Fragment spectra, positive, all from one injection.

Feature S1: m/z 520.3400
104.1066 34 C5H14NO+
124.9994 1
146.9814 4
184.0729 100 C5H15NO4P+
258.1095 2
264.2682 2
314.2762 1
315.2792 1
337.2737 2
460.2507 2
461.2533 4
502.3281 9 C26H49NO6P+ (loss of H2O)
502.4971 2
520.3382 19 C26H51NO7P+ (precursor)
C26H51NO7P+; most likely C26H50NO7P as [M+H]+. No structure assigned. Class: Glycerophospholipids. Estimated probability 0.97. Retention 7.3 min.

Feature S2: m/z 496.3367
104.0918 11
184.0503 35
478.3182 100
Ion formula C24H51NO7P+; adduct and structure open. Another ion of the same compound would help confirm this. Much of the strong signal is not assigned to this ion. Retention 7.4 min.

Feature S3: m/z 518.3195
104.1067 9 C5H14NO+
146.9815 87 C2H5NaO4P+
239.2368 1
257.2472 1
313.2731 58 C19H37O3+
335.2551 2
459.2473 100 C21H41NaO7P+ (loss of C3H9N)
518.3209 20 C24H50NNaO7P+ (precursor)
A weak lead: LPC 16:0, C24H50NO7P, [M+Na]+. Estimated probability 0.64. Retention 7.3 min.

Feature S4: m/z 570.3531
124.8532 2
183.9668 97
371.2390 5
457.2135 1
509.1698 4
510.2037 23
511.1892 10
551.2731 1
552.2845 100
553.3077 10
Best ion formula, uncertain: C30H53NO7P+. A better scan would help confirm this. Much of the strong signal is not assigned to this ion. Retention 7.0 min.

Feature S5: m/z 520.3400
184.0297 42
264.1947 2
460.2201 4
461.2339 10
502.3300 100 C26H49NO6P+ (loss of H2O)
503.2564 2
Best ion formula, uncertain: C26H51NO7P+. A better scan would help confirm this. Estimated probability 0.53. Retention 7.3 min.

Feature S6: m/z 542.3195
104.1066 38 C5H14NO+
146.9815 11 C2H5NaO4P+
337.2729 5 C21H37O3+
359.2558 1
439.2212 1
483.2471 100 C23H41NaO7P+ (loss of C3H9N)
542.3214 9 C26H50NNaO7P+ (precursor)
C26H50NNaO7P+; most likely C26H50NO7P as [M+Na]+. No structure assigned. Class: Glycerophospholipids. Estimated probability 0.97. Retention 7.1 min.

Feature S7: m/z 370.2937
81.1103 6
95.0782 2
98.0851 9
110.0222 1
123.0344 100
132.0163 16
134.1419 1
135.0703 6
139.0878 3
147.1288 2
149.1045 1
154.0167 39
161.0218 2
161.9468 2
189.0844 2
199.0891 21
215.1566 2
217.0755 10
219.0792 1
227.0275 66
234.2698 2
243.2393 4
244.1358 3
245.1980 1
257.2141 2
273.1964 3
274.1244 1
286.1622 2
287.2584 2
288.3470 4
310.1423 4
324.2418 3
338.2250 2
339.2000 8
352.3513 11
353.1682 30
Best ion formula, uncertain: C21H40NO4+. A better scan would help confirm this. Much of the strong signal is not assigned to this ion. Retention 7.2 min.

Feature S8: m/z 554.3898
104.1068 55 C5H14NO+
114.0463 12
134.0855 12
184.0730 91 C5H15NO4P+
313.2493 16 C17H33N2O3+
314.8580 14
495.2817 29
496.3378 100 C24H51NO7P+ (loss of C2H6N2)
Best ion formula, uncertain: C26H57N3O7P+. Estimated probability 0.72. Retention 7.4 min.

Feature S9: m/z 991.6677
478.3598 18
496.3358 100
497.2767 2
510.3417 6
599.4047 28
Ion formula C48H101N2O14P2+; adduct and structure open. A better scan would help confirm this. Estimated probability 0.96. Retention 7.4 min.

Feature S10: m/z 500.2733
120.9658 3
145.9974 2
164.0079 2
195.0025 2
337.2728 8 C21H37O3+ (loss of C2H7NNaO4P)
359.2549 2
377.2655 2
439.2209 14 C21H37NaO6P+ (loss of C2H7NO)
457.2312 100 C21H39NaO7P+ (loss of C2H5N)
A weak lead: LPE 18:2, C23H44NO7P, [M+Na]+. Estimated probability 0.53. Retention 7.0 min.

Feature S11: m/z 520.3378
184.0138 42
459.2427 2
460.2467 14
461.2212 25
502.3257 100 C26H49NO6P+ (loss of H2O)
503.3375 1
Best ion formula, uncertain: C26H51NO7P+. Estimated probability 0.50. Retention 7.1 min.

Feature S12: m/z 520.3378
104.1065 39 C5H14NO+
124.9994 1
146.9814 9
147.9850 1
148.9858 1
184.0728 100 C5H15NO4P+
258.1096 2
313.2732 2
314.2765 4
315.2789 3
337.2732 3
460.2505 4
461.2531 6
502.3277 9 C26H49NO6P+ (loss of H2O)
520.3378 21 C26H51NO7P+ (precursor)
C26H51NO7P+; most likely C26H50NO7P as [M+H]+. No structure assigned. Class: Glycerophospholipids. Estimated probability 0.95. Retention 7.1 min.

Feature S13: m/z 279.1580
95.0851 6 C7H11+ (loss of C9H12O4)
107.1437 1
109.1008 5 C8H13+ (loss of C8H10O4)
114.0999 1
123.1170 3
135.1157 2
137.1326 4 C10H17+ (loss of C6H6O4)
149.0231 100 C8H5O3+ (loss of C8H18O)
159.1638 1
164.8924 1
165.1624 2
171.0979 1
173.1308 3
177.1996 1
225.2045 1
240.1005 3
243.2067 2
256.9635 1
260.8745 1
261.2200 3
Tentatively Dibutyl phthalate, CCCCOC(=O)c1ccccc1C(=O)OCCCC or a related isomer (C16H22O4, [M+H]+). Class: Benzene and substituted derivatives. Estimated probability 0.51. Retention 7.0 min.
Structure candidates for C16H22O4 [M+H]+, most likely first: Dibutyl phthalate, CCCCOC(=O)c1ccccc1C(=O)OCCCC, p=51% | Diisobutyl phthalate, CC(C)COC(=O)c1ccccc1C(=O)OCC(C)C, p=7% | MEHP, CCCCC(CC)COC(=O)c1ccccc1C(=O)O, p=5% | something else, p=37%

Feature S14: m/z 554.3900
99.9284 25
104.1065 100 C5H14NO+
105.0045 23
108.9653 24
165.0845 29
182.0399 30
184.0724 70 C5H15NO4P+
185.0209 32 C4H10O6P+
233.0385 27
240.0997 33 C8H19NO5P+
253.0730 23 C11H14N2O3P+
255.2295 54
267.9690 27
322.2413 31
Best ion formula, uncertain: C26H57N3O7P+. A better scan would help confirm this. Estimated probability 0.70. Retention 7.2 min.

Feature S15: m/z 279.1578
95.0850 9 C7H11+ (loss of C9H12O4)
109.1009 7 C8H13+ (loss of C8H10O4)
123.1163 6 C9H15+ (loss of C7H8O4)
135.1166 2
137.1319 5 C10H17+ (loss of C6H6O4)
149.0230 100 C8H5O3+ (loss of C8H18O)
151.1487 2
173.1319 4
179.1238 1
195.1369 3
209.1540 2
243.2108 2
261.2179 3
Tentatively Dibutyl phthalate, CCCCOC(=O)c1ccccc1C(=O)OCCCC or a related isomer (C16H22O4, [M+H]+). Class: Benzene and substituted derivatives. Estimated probability 0.51. Retention 7.3 min.
Structure candidates for C16H22O4 [M+H]+, most likely first: Dibutyl phthalate, CCCCOC(=O)c1ccccc1C(=O)OCCCC, p=51% | Diisobutyl phthalate, CC(C)COC(=O)c1ccccc1C(=O)OCC(C)C, p=7% | MEHP, CCCCC(CC)COC(=O)c1ccccc1C(=O)O, p=5% | something else, p=37%

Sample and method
MS platform: LTQ Velos ETD
Study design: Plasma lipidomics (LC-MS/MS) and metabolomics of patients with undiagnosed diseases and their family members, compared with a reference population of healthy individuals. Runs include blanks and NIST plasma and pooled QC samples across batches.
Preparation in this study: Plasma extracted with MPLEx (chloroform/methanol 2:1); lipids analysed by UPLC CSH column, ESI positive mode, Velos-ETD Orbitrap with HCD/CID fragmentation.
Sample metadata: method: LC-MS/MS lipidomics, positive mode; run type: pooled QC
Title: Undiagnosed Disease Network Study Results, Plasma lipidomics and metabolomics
